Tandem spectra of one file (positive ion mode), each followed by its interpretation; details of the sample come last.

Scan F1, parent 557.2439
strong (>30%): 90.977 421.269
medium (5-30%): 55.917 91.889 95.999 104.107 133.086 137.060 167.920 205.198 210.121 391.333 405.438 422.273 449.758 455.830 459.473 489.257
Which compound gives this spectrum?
Small ions: 137.060 C8H9O2+, 133.086 C6H13O3+, 104.107 C5H14NO+. Eluted at 344 s.

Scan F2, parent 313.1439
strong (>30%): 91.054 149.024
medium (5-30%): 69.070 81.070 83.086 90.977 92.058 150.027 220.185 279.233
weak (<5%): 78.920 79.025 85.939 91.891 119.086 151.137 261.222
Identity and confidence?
Likely Benzyl butyl phthalate, CCCCOC(=O)c1ccccc1C(=O)OCc1ccccc1 or a close isomer (C19H20O4, [M+H]+). Class: Benzene and substituted derivatives. (p = 0.89). Eluted at 343 s.
Possible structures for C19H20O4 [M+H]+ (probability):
- Benzyl butyl phthalate, CCCCOC(=O)c1ccccc1C(=O)OCc1ccccc1, p=0.89
- something else, p=0.11
Peak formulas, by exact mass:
- m/z 69.070 C5H9+
- m/z 81.070 C6H9+
- m/z 83.086 C6H11+
- m/z 91.054 C7H7+
- m/z 119.086 C9H11+
- m/z 149.024 C8H5O3+

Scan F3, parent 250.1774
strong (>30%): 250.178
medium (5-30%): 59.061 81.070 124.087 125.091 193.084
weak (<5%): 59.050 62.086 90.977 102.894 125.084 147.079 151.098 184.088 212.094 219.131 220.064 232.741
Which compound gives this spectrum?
Tentative composition C13H25NNaO2+. Another ion of the same compound would help confirm this. Eluted at 492 s.

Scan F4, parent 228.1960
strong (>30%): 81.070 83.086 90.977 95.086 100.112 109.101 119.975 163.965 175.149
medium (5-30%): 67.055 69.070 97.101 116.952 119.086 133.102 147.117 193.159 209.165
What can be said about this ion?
Tentative composition C13H26NO2+. (p = 0.85). Eluted at 372 s.
Possible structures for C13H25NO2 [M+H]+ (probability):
- 13-aminotridec-8-enoic acid, NCCCCC=CCCCCCCC(=O)O, p=0.44
- something else, p=0.56
Peak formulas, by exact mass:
- m/z 67.055 C5H7+
- m/z 69.070 C5H9+
- m/z 81.070 C6H9+
- m/z 83.086 C6H11+
- m/z 95.086 C7H11+
- m/z 97.101 C7H13+
- m/z 100.112 C6H14N+
- m/z 109.101 C8H13+
- m/z 119.086 C9H11+
- m/z 133.102 C10H13+
- m/z 147.117 C11H15+
- m/z 175.149 C13H19+
- m/z 193.159 C13H21O+

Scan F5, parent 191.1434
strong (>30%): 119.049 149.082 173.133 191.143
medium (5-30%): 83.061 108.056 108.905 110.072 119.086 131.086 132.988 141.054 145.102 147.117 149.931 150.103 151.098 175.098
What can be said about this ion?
Tentative composition C13H19O+. Eluted at 418 s.

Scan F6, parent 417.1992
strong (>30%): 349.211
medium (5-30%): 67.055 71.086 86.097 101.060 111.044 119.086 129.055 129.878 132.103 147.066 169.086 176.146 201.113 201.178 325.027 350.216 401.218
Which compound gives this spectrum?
Small ions: 169.086 C9H13O3+, 147.066 C6H11O4+, 132.103 C6H14NO2+, 129.055 C6H9O3+, 119.086 C9H11+, 111.044 C6H7O2+, 101.060 C5H9O2+, 86.097 C5H12N+, 71.086 C5H11+, 67.055 C5H7+. Often a marker: 86.097 (leucine or isoleucine immonium); isomers are possible. Eluted at 396 s.

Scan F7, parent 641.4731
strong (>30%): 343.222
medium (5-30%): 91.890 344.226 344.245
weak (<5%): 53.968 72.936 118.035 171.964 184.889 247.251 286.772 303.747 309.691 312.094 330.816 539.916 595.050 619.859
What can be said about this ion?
Tentative formulas, best first: C35H65N2O8+ (44% of fragment height). Eluted at 366 s.

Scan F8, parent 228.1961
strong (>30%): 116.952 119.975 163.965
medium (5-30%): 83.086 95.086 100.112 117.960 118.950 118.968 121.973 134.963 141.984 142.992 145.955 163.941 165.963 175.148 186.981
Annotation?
Tentative composition C13H26NO2+. Much of the strong signal is not assigned to this ion. Eluted at 502 s.

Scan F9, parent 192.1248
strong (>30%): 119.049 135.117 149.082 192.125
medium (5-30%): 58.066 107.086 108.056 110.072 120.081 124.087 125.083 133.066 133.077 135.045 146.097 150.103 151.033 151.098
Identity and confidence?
Composition C9H14N5+; not identified further. This scan alone may not settle the call. Eluted at 497 s.

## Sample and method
Species: Homo sapiens
Acquired on: Q Exactive
Preparation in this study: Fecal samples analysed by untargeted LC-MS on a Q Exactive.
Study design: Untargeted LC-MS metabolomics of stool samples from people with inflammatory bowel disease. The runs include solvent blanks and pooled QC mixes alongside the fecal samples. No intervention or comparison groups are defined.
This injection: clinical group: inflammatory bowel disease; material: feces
Data set: IBD Stool Samples Metabolomics
Tags: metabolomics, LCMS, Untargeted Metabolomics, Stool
